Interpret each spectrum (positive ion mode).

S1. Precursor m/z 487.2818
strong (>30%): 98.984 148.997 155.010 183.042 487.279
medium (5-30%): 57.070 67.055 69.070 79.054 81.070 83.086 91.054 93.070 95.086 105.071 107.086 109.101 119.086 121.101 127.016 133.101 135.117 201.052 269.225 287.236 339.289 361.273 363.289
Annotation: Tentatively CCCCCCCCC=CCCCCCCCC(=O)OCC(O)COP(=O)(O)OCC or a related isomer (C23H45O7P, [M+Na]+). Likely class: Glycerophospholipids. This scan alone may not settle the call. Estimated probability 0.50. tR 7.8 min.
Annotated peaks: 57.070 = C4H9+; 67.055 = C5H7+; 69.070 = C5H9+; 79.054 = C6H7+; 81.070 = C6H9+; 83.086 = C6H11+; 91.054 = C7H7+; 93.070 = C7H9+; 95.086 = C7H11+; 105.071 = C8H9+; 107.086 = C8H11+; 109.101 = C8H13+; 119.086 = C9H11+; 121.101 = C9H13+; 133.101 = C10H13+; 135.117 = C10H15+; 148.997 = C2H7NaO4P+; 361.273 = C21H38NaO3+ loss of C2H7O4P; 363.289 = C21H40NaO3+ loss of C2H5O4P; 487.279 = C23H45NaO7P+ (precursor)
Chance of each structure for C23H45O7P [M+Na]+: CCCCCCCCC=CCCCCCCCC(=O)OCC(O)COP(=O)(O)OCC (35%); CCCCCCCCC=CCCCCCCCC(=O)OCC(O)COP(=O)(OC)OC (10%); CCCCCCCCC=CCCCCCCCC(=O)OC(CO)COP(=O)(O)OCC (in silico) (3%); not listed (52%)

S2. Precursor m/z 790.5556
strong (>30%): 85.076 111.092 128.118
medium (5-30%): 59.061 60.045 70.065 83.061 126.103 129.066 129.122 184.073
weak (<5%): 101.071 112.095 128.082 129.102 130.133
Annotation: Low-mass fragments fit 111.092 C6H11N2+, 85.076 C4H9N2+, 83.061 C4H7N2+, 70.065 C4H8N+, 60.045 C2H6NO+, 59.061 C2H7N2+. tR 7.7 min.

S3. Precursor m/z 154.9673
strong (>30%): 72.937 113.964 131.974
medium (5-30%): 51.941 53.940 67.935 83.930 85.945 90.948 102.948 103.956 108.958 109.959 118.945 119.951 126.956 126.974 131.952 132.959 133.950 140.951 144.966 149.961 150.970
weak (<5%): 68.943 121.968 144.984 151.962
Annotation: Reads as inorganic or metal-containing ion. Estimated probability 0.80. tR 8.5 min.

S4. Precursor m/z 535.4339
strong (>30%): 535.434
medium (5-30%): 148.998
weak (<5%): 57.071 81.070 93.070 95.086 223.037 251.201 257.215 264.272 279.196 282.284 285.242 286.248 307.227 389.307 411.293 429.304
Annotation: Low-mass fragments fit 95.086 C7H11+, 93.070 C7H9+, 81.070 C6H9+, 57.071 C4H9+. tR 7.4 min.

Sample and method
Source: Mus musculus
Acquired on: Q-Exactive
Preparation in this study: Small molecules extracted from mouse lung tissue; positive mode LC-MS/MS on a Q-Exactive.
Sample: method: positive mode LC-MS/MS, Q-Exactive; medium: high-fat diet; material: lung tissue; genotype: LDLR knockout
Study: Mouse Lung Tissue Extract
Tags: Mouse, Lung
